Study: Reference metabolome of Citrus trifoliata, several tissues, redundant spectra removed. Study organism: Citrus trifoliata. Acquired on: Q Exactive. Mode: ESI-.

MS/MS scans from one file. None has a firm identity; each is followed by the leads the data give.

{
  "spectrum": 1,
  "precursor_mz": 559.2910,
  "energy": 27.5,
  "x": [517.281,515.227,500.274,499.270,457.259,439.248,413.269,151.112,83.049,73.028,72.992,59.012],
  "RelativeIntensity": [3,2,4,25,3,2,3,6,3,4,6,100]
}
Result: Composition C31H43O9-; not identified further.

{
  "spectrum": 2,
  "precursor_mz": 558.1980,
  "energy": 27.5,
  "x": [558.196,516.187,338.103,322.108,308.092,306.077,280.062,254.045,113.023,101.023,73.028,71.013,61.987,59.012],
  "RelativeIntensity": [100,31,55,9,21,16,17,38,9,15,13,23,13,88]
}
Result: Best ion formula, uncertain: C28H32NO11-.

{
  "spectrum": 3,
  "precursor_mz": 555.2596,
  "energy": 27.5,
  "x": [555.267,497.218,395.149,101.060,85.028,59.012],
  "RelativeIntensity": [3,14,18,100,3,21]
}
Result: Ion C31H39O9-, likely [M-H]- of C31H40O9; structure open.

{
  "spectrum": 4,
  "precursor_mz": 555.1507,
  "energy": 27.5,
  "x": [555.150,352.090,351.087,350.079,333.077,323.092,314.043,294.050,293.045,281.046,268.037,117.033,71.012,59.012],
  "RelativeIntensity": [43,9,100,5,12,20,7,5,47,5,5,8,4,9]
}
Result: Ion C28H27O12-, likely [M-H]- of C28H28O12; structure open.
Peak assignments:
- 281.046 = C16H9O5-
- 293.045 = C17H9O5-
- 323.092 = C19H15O5-
- 333.077 = C20H13O5-
- 351.087 = C20H15O6-
- 555.150 = precursor

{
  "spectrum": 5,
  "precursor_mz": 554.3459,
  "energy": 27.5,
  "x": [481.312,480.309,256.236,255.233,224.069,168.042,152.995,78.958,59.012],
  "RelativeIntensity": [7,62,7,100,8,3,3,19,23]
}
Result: Probably LPC 16:0, C24H50NO7P, as [M+CH3COO]-.
Peak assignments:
- 224.069 = C7H15NO5P-
- 255.233 = C16H31O2-
- 480.309 = C23H47NO7P- (C3H6O2 lost)

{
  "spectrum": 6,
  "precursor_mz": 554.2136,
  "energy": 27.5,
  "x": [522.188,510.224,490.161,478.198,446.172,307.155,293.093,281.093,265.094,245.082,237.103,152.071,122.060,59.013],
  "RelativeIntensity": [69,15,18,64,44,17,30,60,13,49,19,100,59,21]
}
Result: Ion C28H32N3O9-, likely [M-H]- of C28H33N3O9; structure open.
Peak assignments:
- 237.103 = C15H13N2O-
- 245.082 = C14H13O4-
- 265.094 = C10H17O8-
- 281.093 = C16H13N2O3-
- 293.093 = C17H13N2O3-
- 307.155 = C17H23O5-
- 446.172 = C25H24N3O5- (C3H8O4 lost)
- 478.198 = C26H28N3O6- (C2H4O3 lost)
- 510.224 = C27H32N3O7- (CO2 lost)
- 522.188 = C27H28N3O8- (CH4O lost)

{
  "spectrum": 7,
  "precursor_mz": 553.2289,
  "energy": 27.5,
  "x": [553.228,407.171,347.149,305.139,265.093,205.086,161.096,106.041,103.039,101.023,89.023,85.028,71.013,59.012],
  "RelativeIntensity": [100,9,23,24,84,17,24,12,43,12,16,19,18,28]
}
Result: Precursor loses C6H10O4 to 407.171. Low-mass fragments fit 106.041 C5H4N3-. No confident formula. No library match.

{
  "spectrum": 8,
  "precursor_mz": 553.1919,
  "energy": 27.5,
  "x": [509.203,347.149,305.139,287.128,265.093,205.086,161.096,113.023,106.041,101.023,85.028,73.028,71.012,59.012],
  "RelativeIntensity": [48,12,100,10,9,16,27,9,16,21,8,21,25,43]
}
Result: Precursor loses CO2 to 509.203. Low-mass fragments fit 106.041 C5H4N3-. No confident formula. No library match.
